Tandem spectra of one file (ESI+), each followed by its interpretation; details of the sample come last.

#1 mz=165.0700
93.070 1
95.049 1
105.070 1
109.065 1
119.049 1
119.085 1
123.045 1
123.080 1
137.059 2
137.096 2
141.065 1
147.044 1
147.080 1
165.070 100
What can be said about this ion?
No confident match or formula. It comes off at 1.7 min.

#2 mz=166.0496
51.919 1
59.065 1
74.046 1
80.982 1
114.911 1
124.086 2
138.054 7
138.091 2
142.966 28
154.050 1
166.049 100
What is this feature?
Neutral losses: CO to 138.054. By mass alone: 138.054 C7H8NO2+. It comes off at 15.0 min.

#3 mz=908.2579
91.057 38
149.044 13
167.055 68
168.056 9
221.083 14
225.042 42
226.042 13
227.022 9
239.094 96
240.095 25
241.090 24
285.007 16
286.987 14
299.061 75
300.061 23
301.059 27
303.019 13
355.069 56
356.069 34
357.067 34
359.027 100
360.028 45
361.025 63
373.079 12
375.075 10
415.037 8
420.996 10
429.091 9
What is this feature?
Likely siloxane background ion. Estimated probability 0.95. It comes off at 11.2 min.

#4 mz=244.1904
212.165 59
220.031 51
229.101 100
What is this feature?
The ion is C13H26NO3+. It comes off at 7.4 min.

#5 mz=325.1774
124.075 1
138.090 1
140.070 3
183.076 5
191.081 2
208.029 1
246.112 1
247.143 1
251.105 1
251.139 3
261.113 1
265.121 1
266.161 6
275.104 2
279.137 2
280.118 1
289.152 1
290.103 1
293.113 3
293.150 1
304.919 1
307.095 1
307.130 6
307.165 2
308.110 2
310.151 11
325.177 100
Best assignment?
Neutral losses: H2O to 307.165, CH4O to 293.150, C2H7N to 280.118. By mass alone: 124.075 C7H10NO+. It comes off at 3.2 min.

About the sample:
Source given for the study: environmental samples
MS platform: LTQ Orbitrap Elite
Preparation in this study: Seawater dissolved organic matter extracted by PPL solid-phase extraction; DDA LC-MS/MS in positive mode on an LTQ Orbitrap Elite.
Setting: coastal pier, diel sampling
Method: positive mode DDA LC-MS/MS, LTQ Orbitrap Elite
Material: seawater dissolved organic matter
Extract: PPL solid-phase extraction
Dataset: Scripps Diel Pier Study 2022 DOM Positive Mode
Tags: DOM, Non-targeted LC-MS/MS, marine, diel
